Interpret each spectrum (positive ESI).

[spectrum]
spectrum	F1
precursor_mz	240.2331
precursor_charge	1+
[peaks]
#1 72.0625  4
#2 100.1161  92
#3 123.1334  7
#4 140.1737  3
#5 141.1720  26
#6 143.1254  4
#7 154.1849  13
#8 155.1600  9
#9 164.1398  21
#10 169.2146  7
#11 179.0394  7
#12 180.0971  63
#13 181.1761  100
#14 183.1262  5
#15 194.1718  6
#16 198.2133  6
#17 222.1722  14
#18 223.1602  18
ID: Tentative composition C15H30NO+. A better scan would help confirm this. Retention 1915 s.

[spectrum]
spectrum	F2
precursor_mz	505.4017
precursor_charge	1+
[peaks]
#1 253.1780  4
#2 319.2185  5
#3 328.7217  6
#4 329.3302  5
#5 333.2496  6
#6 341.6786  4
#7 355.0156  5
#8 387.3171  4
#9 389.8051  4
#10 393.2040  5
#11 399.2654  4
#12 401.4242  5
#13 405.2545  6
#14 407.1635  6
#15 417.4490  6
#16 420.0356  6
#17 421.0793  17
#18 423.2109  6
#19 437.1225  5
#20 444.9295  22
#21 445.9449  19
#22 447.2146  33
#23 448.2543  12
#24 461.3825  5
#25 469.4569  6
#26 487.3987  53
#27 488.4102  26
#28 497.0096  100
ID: Tentative composition C30H53N2O4+. A better scan would help confirm this. Retention 1900 s.

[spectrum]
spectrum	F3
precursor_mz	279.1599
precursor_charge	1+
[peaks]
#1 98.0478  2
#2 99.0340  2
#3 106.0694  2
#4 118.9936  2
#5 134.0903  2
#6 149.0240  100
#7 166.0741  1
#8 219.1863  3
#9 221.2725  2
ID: C16H23O4+; most likely C16H22O4 as [M+H]+. No structure assigned. Retention 1906 s.
Fragment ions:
149.0240 C8H5O3+ (C8H18O lost)
Candidates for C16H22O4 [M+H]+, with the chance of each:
Diisobutyl phthalate, CC(C)COC(=O)c1ccccc1C(=O)OCC(C)C, p=30%
Dibutyl phthalate, CCCCOC(=O)c1ccccc1C(=O)OCCCC, p=7%
Octyl hydrogen phthalate, CCCCCCCCOC(=O)c1ccccc1C(=O)O, p=6%
something else, p=57%

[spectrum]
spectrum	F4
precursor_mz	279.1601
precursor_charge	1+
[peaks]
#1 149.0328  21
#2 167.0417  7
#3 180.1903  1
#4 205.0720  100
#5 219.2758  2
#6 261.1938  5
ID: Composition C16H23O4+; not identified further. A better scan would help confirm this. Much of the strong signal is not assigned to this ion. Retention 1896 s.

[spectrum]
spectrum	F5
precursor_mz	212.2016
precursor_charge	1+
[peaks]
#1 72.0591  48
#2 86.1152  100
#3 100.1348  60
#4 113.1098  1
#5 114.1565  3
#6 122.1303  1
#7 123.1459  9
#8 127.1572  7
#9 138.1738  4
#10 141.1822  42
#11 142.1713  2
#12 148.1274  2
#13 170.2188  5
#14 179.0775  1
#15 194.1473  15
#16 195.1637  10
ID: Tentative composition C13H26NO+. A better scan would help confirm this. Retention 1890 s.

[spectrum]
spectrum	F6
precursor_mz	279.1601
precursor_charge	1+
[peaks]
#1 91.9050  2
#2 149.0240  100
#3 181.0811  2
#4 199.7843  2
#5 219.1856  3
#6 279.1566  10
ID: C16H23O4+; most likely C16H22O4 as [M+H]+. No structure assigned. Retention 1918 s.
Fragment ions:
149.0240 C8H5O3+ (C8H18O lost)
Candidates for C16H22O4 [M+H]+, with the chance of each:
Dibutyl phthalate, CCCCOC(=O)c1ccccc1C(=O)OCCCC, p=30%
Diisobutyl phthalate, CC(C)COC(=O)c1ccccc1C(=O)OCC(C)C, p=6%
Octyl hydrogen phthalate, CCCCCCCCOC(=O)c1ccccc1C(=O)O, p=6%
something else, p=58%

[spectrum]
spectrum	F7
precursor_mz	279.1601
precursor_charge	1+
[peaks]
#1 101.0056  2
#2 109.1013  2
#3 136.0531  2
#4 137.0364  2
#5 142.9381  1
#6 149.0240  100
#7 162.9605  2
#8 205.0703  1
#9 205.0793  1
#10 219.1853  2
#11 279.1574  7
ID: [M+H]+ of C16H22O4; a weak lead is Dibutyl phthalate, CCCCOC(=O)c1ccccc1C(=O)OCCCC or something close to it. Retention 1884 s.
Fragment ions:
279.1574 C16H23O4+ precursor
149.0240 C8H5O3+ (C8H18O lost)
Candidates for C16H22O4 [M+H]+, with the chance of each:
Dibutyl phthalate, CCCCOC(=O)c1ccccc1C(=O)OCCCC, p=51%
Diisobutyl phthalate, CC(C)COC(=O)c1ccccc1C(=O)OCC(C)C, p=7%
MEHP, CCCCC(CC)COC(=O)c1ccccc1C(=O)O, p=5%
something else, p=37%

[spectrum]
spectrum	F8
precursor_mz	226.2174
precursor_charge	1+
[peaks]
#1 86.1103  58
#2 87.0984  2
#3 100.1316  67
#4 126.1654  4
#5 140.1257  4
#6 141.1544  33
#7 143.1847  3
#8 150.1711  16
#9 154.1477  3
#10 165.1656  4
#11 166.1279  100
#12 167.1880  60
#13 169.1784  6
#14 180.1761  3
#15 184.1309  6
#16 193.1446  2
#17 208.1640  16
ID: Tentative composition C14H28NO+. A better scan would help confirm this. Retention 1888 s.

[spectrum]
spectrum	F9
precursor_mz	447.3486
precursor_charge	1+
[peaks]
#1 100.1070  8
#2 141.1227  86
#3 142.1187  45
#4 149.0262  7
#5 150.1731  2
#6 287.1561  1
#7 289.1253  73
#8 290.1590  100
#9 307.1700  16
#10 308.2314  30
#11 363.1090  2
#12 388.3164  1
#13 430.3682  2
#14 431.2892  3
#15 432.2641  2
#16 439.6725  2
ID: Tentative composition C28H47O4+. A better scan would help confirm this. Much of the strong signal is not assigned to this ion. Retention 1887 s.

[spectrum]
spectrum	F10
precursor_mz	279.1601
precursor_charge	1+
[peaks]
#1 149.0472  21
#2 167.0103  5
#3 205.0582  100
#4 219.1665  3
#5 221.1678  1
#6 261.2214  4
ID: Composition C16H23O4+; not identified further. A better scan would help confirm this. Much of the strong signal is not assigned to this ion. Retention 1885 s.

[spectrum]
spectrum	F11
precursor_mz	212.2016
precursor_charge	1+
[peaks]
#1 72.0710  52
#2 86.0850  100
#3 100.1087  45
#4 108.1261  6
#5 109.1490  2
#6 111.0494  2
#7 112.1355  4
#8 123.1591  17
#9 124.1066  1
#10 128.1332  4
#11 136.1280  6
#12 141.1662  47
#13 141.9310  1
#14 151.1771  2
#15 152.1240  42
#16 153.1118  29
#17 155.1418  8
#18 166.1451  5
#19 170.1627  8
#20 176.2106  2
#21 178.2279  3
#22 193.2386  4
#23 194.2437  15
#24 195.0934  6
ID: Tentative composition C13H26NO+. A better scan would help confirm this. Retention 1913 s.

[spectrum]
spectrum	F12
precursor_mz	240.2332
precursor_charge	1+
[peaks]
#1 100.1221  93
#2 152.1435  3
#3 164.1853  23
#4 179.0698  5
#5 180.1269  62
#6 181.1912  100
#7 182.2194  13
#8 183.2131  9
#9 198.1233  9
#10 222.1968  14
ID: Tentative composition C15H30NO+. A better scan would help confirm this. Retention 1892 s.

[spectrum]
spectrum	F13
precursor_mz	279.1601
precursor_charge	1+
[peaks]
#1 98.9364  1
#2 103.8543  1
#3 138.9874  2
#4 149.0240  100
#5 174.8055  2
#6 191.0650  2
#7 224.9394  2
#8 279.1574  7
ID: C16H23O4+; most likely C16H22O4 as [M+H]+. No structure assigned. Retention 1895 s.
Fragment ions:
279.1574 C16H23O4+ precursor
149.0240 C8H5O3+ (C8H18O lost)
Candidates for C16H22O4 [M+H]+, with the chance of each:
Dibutyl phthalate, CCCCOC(=O)c1ccccc1C(=O)OCCCC, p=35%
Diisobutyl phthalate, CC(C)COC(=O)c1ccccc1C(=O)OCC(C)C, p=7%
Octyl hydrogen phthalate, CCCCCCCCOC(=O)c1ccccc1C(=O)O, p=6%
something else, p=52%

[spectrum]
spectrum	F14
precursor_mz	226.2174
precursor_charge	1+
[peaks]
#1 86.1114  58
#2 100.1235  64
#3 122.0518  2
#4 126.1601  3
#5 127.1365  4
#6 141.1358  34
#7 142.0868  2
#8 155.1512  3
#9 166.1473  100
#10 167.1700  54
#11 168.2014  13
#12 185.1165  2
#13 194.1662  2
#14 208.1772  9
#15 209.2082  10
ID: Tentative composition C14H28NO+. A better scan would help confirm this. Retention 1898 s.

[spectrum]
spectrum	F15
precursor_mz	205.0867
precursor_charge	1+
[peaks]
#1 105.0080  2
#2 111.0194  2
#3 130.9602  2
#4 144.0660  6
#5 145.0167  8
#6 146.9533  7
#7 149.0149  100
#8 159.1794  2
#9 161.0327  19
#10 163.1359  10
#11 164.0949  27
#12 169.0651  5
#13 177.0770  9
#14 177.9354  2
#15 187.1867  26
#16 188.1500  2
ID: Tentative composition C12H13O3+. A better scan would help confirm this. Much of the strong signal is not assigned to this ion. Retention 1893 s.

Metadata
Instrument: LTQ Velos ETD
Method: LC-MS/MS lipidomics, positive mode
Run type: pooled QC
Title: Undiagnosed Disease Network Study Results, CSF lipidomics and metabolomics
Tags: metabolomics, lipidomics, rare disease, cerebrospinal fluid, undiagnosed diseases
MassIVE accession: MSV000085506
